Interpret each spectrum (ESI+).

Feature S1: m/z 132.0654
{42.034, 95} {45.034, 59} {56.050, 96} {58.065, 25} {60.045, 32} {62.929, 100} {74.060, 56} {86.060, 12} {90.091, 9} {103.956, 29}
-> Likely formula C5H9NO3 ([M+H]+, ion C5H10NO3+). Retention time: 3475 s.
Assigned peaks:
  86.060: C4H8NO+ (CH2O2 lost)
  74.060: C3H8NO+ (C2H2O2 lost)
  60.045: C2H6NO+ (C3H4O2 lost)
  58.065: C3H8N+ (C2H2O3 lost)
  56.050: C3H6N+ (C2H4O3 lost)
  45.034: C2H5O+ (C3H5NO2 lost)
  42.034: C2H4N+ (C3H6O3 lost)

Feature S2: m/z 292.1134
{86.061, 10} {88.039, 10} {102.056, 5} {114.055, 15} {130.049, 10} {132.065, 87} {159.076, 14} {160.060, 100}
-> Tentatively NC(=O)CN(CCN(CC(=O)O)CC(=O)O)CC(=O)O (C10H17N3O7, [M+H]+). Class: Carboxylic acids and derivatives. Retention time: 3477 s.
Assigned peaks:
  160.060: C6H10NO4+ (C4H8N2O3 lost)
  159.076: C6H11N2O3+ (C4H7NO4 lost)
  132.065: C5H10NO3+ (C5H8N2O4 lost)
  130.049: C5H8NO3+ (C5H10N2O4 lost)
  114.055: C5H8NO2+ (C5H10N2O5 lost)
  102.056: C4H8NO2+ (C6H10N2O5 lost)
  88.039: C3H6NO2+
  86.061: C4H8NO+
Structure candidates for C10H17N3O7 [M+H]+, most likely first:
  0.69 NC(=O)CN(CCN(CC(=O)O)CC(=O)O)CC(=O)O
  0.31 something else

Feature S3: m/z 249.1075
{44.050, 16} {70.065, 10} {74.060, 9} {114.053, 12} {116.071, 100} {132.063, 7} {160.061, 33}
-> [M+H]+ of C9H16N2O6; a weak lead is 2-[2-[bis(carboxymethyl)amino]ethyl-methylamino]acetic acid, CN(CCN(CC(=O)O)CC(=O)O)CC(=O)O or something close to it. Class: Carboxylic acids and derivatives. Retention time: 3480 s.
Assigned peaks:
  160.061: C6H10NO4+ (C3H7NO2 lost)
  116.071: C5H10NO2+ (C4H7NO4 lost)
  74.060: C3H8NO+ (C6H9NO5 lost)
  70.065: C4H8N+ (C5H9NO6 lost)
  44.050: C2H6N+
Structure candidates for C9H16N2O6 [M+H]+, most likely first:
  0.30 2-[2-[bis(carboxymethyl)amino]ethyl-methylamino]acetic acid, CN(CCN(CC(=O)O)CC(=O)O)CC(=O)O
  0.06 CC(NCCN(CC(=O)O)CC(=O)O)C(=O)O (in silico)
  0.64 something else

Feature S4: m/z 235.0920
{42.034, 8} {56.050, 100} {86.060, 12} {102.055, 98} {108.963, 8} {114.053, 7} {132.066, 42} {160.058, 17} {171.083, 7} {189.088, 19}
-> Tentatively Ethylenediaminetriacetic acid, O=C(O)CNCCN(CC(=O)O)CC(=O)O (C8H14N2O6, [M+H]+). Class: Carboxylic acids and derivatives. Retention time: 3481 s.
Assigned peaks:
  132.066: C5H10NO3+ (C3H5NO3 lost)
  102.055: C4H8NO2+ (C4H7NO4 lost)
  86.060: C4H8NO+ (C4H7NO5 lost)
  56.050: C3H6N+ (C5H9NO6 lost)
  42.034: C2H4N+ (C6H11NO6 lost)
Structure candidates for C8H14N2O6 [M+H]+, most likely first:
  0.69 Ethylenediaminetriacetic acid, O=C(O)CNCCN(CC(=O)O)CC(=O)O
  0.31 something else

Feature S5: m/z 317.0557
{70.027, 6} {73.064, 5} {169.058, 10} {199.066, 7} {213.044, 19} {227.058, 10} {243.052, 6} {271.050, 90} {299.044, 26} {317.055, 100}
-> Tentative formulas, best first: C13H14N2NaO4S+ (score 0.13, explains 77%); C10H13N4O6S+ (score 0.10, explains 85%). Mass differences fit H2O to 299.044, CH2O2 to 271.050. Retention time: 3482 s.

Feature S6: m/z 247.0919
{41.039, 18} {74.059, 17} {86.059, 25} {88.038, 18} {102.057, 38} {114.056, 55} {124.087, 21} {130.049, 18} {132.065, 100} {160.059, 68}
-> Likely formula C9H14N2O6 ([M+H]+, ion C9H15N2O6+). Class: Carboxylic acids and derivatives. Retention time: 3487 s.
Assigned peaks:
  132.065: C5H10NO3+ (C4H5NO3 lost)
  130.049: C5H8NO3+ (C4H7NO3 lost)
  88.038: C3H6NO2+ (C6H9NO4 lost)
  86.059: C4H8NO+ (C5H7NO5 lost)
  41.039: C3H5+
Structure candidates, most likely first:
  0.17 O=C(O)CN(CO)CCN(CC(=O)O)CC(=O)O as [M+H-H2O]+
  0.11 O=C(O)CN(CCN1COC(=O)C1)CC(=O)O as [M+H]+ (in silico)
  0.04 C=[N+](CCN(CC(=O)O)CC(=O)O)CC(=O)O as [M]+
  0.68 something else

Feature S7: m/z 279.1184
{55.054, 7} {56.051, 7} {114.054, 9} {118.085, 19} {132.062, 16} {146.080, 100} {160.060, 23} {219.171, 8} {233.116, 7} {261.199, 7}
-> By mass alone: 114.054 C5H8NO2+, 55.054 C4H7+. Retention time: 3491 s.

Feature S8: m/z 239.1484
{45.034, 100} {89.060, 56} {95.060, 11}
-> Ion formula probably C10H23O6+. Retention time: 3492 s.
Assigned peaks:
  89.060: C4H9O2+ (C6H14O4 lost)
  45.034: C2H5O+ (C8H18O5 lost)
Structure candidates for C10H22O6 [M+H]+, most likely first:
  0.36 pentaethylene glycol, OCCOCCOCCOCCOCCO
  0.64 something else

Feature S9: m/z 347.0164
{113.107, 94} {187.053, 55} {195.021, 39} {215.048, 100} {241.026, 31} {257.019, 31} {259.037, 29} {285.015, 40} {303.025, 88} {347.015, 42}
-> Ion formula probably C17H8NaO7+. This scan alone may not settle the call. Retention time: 3493 s.

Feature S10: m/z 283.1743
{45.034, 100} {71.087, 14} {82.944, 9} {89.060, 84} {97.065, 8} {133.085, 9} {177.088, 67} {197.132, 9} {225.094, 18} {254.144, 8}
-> Tentatively Hexaethylene glycol, OCCOCCOCCOCCOCCOCCO (C12H26O7, [M+H]+). Class: Organooxygen compounds. This scan alone may not settle the call. Retention time: 3495 s.
Assigned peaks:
  133.085: C6H13O3+ (C6H14O4 lost)
  97.065: C6H9O+ (C6H18O6 lost)
  89.060: C4H9O2+ (C8H18O5 lost)
  45.034: C2H5O+
Structure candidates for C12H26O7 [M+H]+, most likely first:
  0.66 Hexaethylene glycol, OCCOCCOCCOCCOCCOCCO
  0.34 something else

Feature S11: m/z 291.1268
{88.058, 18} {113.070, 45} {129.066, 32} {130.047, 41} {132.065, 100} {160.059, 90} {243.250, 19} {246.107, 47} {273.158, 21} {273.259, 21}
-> By mass alone: 132.065 C5H10NO3+, 113.070 C5H9N2O+. Retention time: 3497 s.

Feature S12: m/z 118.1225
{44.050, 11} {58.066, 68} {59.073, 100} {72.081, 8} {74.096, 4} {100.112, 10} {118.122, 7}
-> Likely N,N-Diethylethanolamine, CCN(CC)CCO (C6H15NO, [M+H]+). Class: Organonitrogen compounds. Retention time: 3499 s.
Assigned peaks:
  118.122: C6H16NO+ precursor
  100.112: C6H14N+ (H2O lost)
  74.096: C4H12N+ (C2H4O lost)
  72.081: C4H10N+ (C2H6O lost)
  58.066: C3H8N+ (C3H8O lost)
  44.050: C2H6N+ (C4H10O lost)
Structure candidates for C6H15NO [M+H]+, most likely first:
  0.80 N,N-Diethylethanolamine, CCN(CC)CCO
  0.20 something else

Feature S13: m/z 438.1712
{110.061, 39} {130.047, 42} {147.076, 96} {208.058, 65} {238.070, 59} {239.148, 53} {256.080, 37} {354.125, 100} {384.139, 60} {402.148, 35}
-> Ion formula probably C16H28N3O11+. Retention time: 3499 s.
Assigned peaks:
  402.148: C16H24N3O9+ (2 H2O lost)
  384.139: C16H22N3O8+ (3 H2O lost)
  256.080: C11H14NO6+ (C5H14N2O5 lost)
  239.148: C10H23O6+ (C6H5N3O5 lost)
  238.070: C11H12NO5+
  147.076: C5H11N2O3+

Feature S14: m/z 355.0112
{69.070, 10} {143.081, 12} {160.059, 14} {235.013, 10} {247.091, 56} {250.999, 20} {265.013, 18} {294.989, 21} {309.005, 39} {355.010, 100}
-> Tentative formulas, best first: C14H16BrN2O2S+ (score 0.17, explains 60%). Mass differences fit CH2O2 to 309.005, C2H4O2 to 294.989. By mass alone: 143.081 C6H11N2O2+, 69.070 C5H9+. Retention time: 3503 s.

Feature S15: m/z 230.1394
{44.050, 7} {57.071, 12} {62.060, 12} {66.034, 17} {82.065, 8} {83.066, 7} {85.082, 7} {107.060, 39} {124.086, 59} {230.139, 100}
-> Ion formula probably C12H16N5+. Retention time: 3505 s.
Assigned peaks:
  230.139: C12H16N5+ precursor
  124.086: C6H10N3+ (C6H6N2 lost)
  107.060: C6H7N2+ (C6H9N3 lost)
  82.065: C5H8N+ (C7H8N4 lost)
  66.034: C4H4N+ (C8H12N4 lost)
  44.050: C2H6N+ (C10H10N4 lost)

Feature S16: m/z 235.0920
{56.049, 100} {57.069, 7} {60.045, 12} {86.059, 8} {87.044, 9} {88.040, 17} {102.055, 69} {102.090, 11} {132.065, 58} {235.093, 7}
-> [M+H]+ of C8H14N2O6; a weak lead is Ethylenediaminetriacetic acid, O=C(O)CNCCN(CC(=O)O)CC(=O)O or something close to it. Class: Carboxylic acids and derivatives. Retention time: 3513 s.
Assigned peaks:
  235.093: C8H15N2O6+ precursor
  132.065: C5H10NO3+ (C3H5NO3 lost)
  102.055: C4H8NO2+ (C4H7NO4 lost)
  88.040: C3H6NO2+ (C5H9NO4 lost)
  87.044: C4H7O2+ (C4H8N2O4 lost)
  86.059: C4H8NO+ (C4H7NO5 lost)
  60.045: C2H6NO+ (C6H9NO5 lost)
  57.069: C4H9+ (C4H6N2O6 lost)
  56.049: C3H6N+ (C5H9NO6 lost)
Structure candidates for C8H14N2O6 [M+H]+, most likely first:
  0.40 Ethylenediaminetriacetic acid, O=C(O)CNCCN(CC(=O)O)CC(=O)O
  0.60 something else

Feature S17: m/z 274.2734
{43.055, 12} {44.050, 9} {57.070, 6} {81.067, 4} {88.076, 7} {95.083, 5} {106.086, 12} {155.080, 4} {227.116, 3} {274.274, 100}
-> Ion formula C16H36NO2+; adduct and structure open. Retention time: 3513 s.
Assigned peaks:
  274.274: C16H36NO2+ precursor
  106.086: C4H12NO2+ (C12H24 lost)
  88.076: C4H10NO+ (C12H26O lost)
  57.070: C4H9+
  44.050: C2H6N+
  43.055: C3H7+
Structure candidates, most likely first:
  0.30 Palmitic acid, CCCCCCCCCCCCCCCC(=O)O as [M+NH4]+
  0.07 Lauryldiethanolamine, CCCCCCCCCCCCN(CCO)CCO as [M+H]+
  0.06 Methyl pentadecanoate, CCCCCCCCCCCCCCC(=O)OC as [M+NH4]+
  0.57 something else

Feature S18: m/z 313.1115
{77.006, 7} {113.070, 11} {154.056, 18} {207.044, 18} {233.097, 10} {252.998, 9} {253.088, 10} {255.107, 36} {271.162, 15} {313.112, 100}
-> Ion formula probably C10H18N4NaO6+. This scan alone may not settle the call. Retention time: 3515 s.

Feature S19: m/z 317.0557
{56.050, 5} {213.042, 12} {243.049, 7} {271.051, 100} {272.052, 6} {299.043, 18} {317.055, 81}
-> Tentative formulas, best first: C13H14N2NaO4S+ (score 0.13, explains 60%); C10H13N4O6S+ (score 0.10, explains 84%). Mass differences fit CH2O2 to 271.051. Retention time: 3518 s.

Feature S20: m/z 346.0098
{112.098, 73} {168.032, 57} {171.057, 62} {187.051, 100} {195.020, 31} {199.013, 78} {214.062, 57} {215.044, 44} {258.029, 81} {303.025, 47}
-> No annotation. Retention time: 3518 s.

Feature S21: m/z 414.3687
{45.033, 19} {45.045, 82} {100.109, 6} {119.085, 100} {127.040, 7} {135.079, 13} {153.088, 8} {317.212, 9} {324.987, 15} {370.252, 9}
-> Tentative formulas, best first: C23H48N3O3+ (score 0.49, explains 53%). By mass alone: 119.085 C9H11+, 45.033 C2H5O+. Retention time: 3519 s.

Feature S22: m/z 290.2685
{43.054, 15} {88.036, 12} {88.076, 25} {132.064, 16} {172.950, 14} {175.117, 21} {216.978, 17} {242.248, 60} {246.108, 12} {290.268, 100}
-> Likely formula C16H35NO3 ([M+H]+, ion C16H36NO3+). Retention time: 3523 s.

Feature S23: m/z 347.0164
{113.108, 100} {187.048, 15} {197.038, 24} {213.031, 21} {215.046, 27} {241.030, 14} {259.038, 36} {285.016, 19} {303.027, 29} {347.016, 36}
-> Tentative formulas, best first: C9H14N2NaO7P2+ (score 0.08, explains 83%). Mass differences fit CO2 to 303.027. By mass alone: 113.108 C6H13N2+. Retention time: 3527 s.

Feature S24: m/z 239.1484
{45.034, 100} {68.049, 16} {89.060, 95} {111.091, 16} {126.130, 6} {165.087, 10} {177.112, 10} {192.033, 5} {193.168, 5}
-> Tentatively pentaethylene glycol, OCCOCCOCCOCCOCCO (C10H22O6, [M+H]+). Class: Organooxygen compounds. This scan alone may not settle the call. Retention time: 3527 s.
Assigned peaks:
  177.112: C8H17O4+ (C2H6O2 lost)
  89.060: C4H9O2+ (C6H14O4 lost)
  45.034: C2H5O+ (C8H18O5 lost)
Structure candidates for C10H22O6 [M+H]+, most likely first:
  0.61 pentaethylene glycol, OCCOCCOCCOCCOCCO
  0.39 something else

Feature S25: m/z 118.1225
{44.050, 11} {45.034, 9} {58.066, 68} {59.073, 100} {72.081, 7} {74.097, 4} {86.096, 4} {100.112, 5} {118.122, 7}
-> Likely N,N-Diethylethanolamine, CCN(CC)CCO (C6H15NO, [M+H]+). Class: Organonitrogen compounds. Retention time: 3534 s.
Assigned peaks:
  118.122: C6H16NO+ precursor
  100.112: C6H14N+ (H2O lost)
  86.096: C5H12N+ (CH4O lost)
  74.097: C4H12N+ (C2H4O lost)
  72.081: C4H10N+ (C2H6O lost)
  58.066: C3H8N+ (C3H8O lost)
  45.034: C2H5O+ (C4H11N lost)
  44.050: C2H6N+ (C4H10O lost)
Structure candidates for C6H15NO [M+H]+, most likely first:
  0.80 N,N-Diethylethanolamine, CCN(CC)CCO
  0.20 something else

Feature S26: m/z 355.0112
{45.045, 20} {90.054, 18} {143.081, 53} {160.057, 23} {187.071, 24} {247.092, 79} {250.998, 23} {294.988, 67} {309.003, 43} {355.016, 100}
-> By mass alone: 143.081 C6H11N2O2+. Retention time: 3536 s.

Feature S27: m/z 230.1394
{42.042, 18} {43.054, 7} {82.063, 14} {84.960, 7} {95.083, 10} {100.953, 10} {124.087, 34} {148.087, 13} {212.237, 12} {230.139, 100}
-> Ion formula C12H16N5+; adduct and structure open. This scan alone may not settle the call. Retention time: 3541 s.

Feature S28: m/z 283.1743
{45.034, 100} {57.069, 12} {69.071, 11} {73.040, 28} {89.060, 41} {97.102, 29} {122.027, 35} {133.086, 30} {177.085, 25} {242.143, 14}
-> Likely formula C12H26O7 ([M+H]+, ion C12H27O7+). Retention time: 3542 s.
Assigned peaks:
  133.086: C6H13O3+ (C6H14O4 lost)
  89.060: C4H9O2+ (C8H18O5 lost)
  69.071: C5H9+
  57.069: C4H9+
  45.034: C2H5O+
Structure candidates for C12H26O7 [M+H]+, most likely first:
  0.39 Hexaethylene glycol, OCCOCCOCCOCCOCCOCCO
  0.61 something else

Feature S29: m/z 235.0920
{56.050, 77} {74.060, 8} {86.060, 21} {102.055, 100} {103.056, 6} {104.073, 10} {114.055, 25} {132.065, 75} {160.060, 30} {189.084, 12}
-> Tentatively Ethylenediaminetriacetic acid, O=C(O)CNCCN(CC(=O)O)CC(=O)O (C8H14N2O6, [M+H]+). Class: Carboxylic acids and derivatives. Retention time: 3547 s.
Assigned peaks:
  160.060: C6H10NO4+ (C2H5NO2 lost)
  132.065: C5H10NO3+ (C3H5NO3 lost)
  114.055: C5H8NO2+ (C3H7NO4 lost)
  102.055: C4H8NO2+ (C4H7NO4 lost)
  86.060: C4H8NO+ (C4H7NO5 lost)
  74.060: C3H8NO+ (C5H7NO5 lost)
  56.050: C3H6N+ (C5H9NO6 lost)
Structure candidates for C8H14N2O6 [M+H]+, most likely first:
  0.69 Ethylenediaminetriacetic acid, O=C(O)CNCCN(CC(=O)O)CC(=O)O
  0.31 something else

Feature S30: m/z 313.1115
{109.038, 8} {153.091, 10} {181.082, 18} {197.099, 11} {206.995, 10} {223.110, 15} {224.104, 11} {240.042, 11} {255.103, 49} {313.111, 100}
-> Ion formula probably C10H18N4NaO6+. This scan alone may not settle the call. Retention time: 3548 s.

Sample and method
Species: Homo sapiens
Acquired on: 6545 Q-TOF LC/MS
This injection: dose: 8 uL injection
Data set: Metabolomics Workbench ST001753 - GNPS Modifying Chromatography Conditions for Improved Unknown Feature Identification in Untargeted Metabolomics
